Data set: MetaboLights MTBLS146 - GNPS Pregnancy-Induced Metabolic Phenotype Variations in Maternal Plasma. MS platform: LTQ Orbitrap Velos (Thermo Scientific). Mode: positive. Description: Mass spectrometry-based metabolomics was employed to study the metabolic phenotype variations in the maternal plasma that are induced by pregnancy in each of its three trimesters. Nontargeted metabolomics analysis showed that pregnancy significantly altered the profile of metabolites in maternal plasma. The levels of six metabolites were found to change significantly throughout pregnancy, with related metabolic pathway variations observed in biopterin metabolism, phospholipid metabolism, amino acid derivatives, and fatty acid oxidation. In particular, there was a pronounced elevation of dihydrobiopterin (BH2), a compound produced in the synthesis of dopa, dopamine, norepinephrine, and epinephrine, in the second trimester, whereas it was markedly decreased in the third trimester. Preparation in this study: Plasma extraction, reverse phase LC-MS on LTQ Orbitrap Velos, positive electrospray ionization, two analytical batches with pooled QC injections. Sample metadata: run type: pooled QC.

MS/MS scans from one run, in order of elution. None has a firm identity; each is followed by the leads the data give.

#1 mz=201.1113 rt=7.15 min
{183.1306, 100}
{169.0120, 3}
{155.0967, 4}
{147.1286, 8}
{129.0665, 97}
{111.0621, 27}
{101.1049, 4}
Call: Best ion formula, uncertain: C10H17O4+. This scan alone may not settle the call. Some main peaks are unassigned, so the spectrum may be mixed.

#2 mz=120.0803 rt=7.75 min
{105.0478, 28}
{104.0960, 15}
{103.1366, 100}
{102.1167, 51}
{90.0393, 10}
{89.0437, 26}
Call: Best ion formula, uncertain: C8H10N+. This scan alone may not settle the call. Some main peaks are unassigned, so the spectrum may be mixed.

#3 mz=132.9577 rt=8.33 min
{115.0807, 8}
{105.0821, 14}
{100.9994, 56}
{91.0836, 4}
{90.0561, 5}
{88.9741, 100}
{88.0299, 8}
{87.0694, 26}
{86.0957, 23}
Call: Likely inorganic or metal-containing ion. This scan alone may not settle the call.

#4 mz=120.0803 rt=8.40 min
{105.0844, 7}
{104.1435, 3}
{93.0697, 100} [C7H9+]
{91.1028, 28}
{90.0611, 6}
{89.1001, 13}
Call: Best ion formula, uncertain: C8H10N+.

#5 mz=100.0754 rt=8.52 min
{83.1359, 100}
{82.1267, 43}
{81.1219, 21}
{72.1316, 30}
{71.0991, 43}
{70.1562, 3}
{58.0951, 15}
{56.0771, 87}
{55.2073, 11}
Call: Best ion formula, uncertain: C5H10NO+. This scan alone may not settle the call. Some main peaks are unassigned, so the spectrum may be mixed.

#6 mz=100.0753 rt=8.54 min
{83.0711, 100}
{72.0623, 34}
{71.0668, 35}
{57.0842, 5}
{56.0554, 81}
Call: Best ion formula, uncertain: C5H10NO+. This scan alone may not settle the call. Some main peaks are unassigned, so the spectrum may be mixed.

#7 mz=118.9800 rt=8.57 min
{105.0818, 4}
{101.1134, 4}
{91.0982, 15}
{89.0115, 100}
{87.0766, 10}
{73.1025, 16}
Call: Likely inorganic or metal-containing ion. This scan alone may not settle the call.

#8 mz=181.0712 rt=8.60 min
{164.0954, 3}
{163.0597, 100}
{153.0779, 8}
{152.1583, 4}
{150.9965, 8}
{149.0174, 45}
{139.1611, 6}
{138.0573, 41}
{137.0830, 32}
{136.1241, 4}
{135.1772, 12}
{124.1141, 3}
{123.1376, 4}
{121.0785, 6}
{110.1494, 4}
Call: Best ion formula, uncertain: C7H9N4O2+. This scan alone may not settle the call.

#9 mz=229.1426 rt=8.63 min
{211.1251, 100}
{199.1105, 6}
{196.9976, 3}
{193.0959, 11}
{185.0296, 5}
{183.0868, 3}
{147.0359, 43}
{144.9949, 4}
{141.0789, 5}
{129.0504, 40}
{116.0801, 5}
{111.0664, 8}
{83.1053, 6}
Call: Best ion formula, uncertain: C12H21O4+. This scan alone may not settle the call. Some main peaks are unassigned, so the spectrum may be mixed.

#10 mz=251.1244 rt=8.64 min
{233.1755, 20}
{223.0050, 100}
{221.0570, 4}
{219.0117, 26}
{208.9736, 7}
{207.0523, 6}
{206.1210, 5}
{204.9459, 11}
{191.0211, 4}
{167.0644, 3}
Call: Best ion formula, uncertain: C12H20NaO4+. This ion alone may not settle the call. Some main peaks are unassigned, so the spectrum may be mixed.

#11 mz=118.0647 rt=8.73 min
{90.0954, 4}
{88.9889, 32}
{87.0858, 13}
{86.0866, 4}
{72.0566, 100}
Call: Best ion formula, uncertain: C8H8N+. This scan alone may not settle the call.

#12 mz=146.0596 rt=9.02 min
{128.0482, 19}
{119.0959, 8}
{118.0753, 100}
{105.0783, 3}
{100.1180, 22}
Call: Best ion formula, uncertain: C9H8NO+. This scan alone may not settle the call. Some main peaks are unassigned, so the spectrum may be mixed.

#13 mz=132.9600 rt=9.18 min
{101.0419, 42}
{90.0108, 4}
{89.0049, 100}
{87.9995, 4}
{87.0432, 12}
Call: Likely inorganic or metal-containing ion. This scan alone may not settle the call.

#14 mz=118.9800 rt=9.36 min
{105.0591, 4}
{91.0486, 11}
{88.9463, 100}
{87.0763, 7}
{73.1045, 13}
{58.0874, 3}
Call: Likely inorganic or metal-containing ion. This scan alone may not settle the call.

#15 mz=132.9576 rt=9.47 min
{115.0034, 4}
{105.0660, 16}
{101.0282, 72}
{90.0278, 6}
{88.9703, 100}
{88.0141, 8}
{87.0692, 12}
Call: Likely inorganic or metal-containing ion. This scan alone may not settle the call.

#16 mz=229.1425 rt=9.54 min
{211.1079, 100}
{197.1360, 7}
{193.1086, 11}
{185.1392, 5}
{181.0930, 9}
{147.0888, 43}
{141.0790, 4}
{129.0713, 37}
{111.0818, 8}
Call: Ion formula C12H21O4+; adduct and structure open. This scan alone may not settle the call. Some main peaks are unassigned, so the spectrum may be mixed.

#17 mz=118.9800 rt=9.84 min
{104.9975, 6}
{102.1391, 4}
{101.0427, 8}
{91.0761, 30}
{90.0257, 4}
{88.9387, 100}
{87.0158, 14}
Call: Likely inorganic or metal-containing ion. This scan alone may not settle the call.

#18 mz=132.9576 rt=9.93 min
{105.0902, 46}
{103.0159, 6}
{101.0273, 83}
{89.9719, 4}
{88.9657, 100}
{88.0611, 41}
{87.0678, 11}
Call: Likely inorganic or metal-containing ion. This scan alone may not settle the call.

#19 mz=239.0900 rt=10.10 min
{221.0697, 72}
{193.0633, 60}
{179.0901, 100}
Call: Best ion formula, uncertain: C12H15O5+. This scan alone may not settle the call. Some main peaks are unassigned, so the spectrum may be mixed.
